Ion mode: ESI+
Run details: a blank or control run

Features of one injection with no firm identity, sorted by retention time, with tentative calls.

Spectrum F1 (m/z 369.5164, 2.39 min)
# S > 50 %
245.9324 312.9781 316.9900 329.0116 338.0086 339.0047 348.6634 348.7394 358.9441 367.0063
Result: Likely inorganic or metal-containing ion.

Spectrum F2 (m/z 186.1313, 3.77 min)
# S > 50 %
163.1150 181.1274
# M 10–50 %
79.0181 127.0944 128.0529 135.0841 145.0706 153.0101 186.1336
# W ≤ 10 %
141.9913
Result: Unknown.

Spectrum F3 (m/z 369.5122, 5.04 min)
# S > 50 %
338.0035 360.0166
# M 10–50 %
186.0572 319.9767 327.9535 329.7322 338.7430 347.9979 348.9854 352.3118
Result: Likely inorganic or metal-containing ion.

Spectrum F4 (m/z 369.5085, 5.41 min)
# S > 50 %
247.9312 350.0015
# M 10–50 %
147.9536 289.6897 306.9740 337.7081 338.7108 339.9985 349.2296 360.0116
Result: Likely inorganic or metal-containing ion.
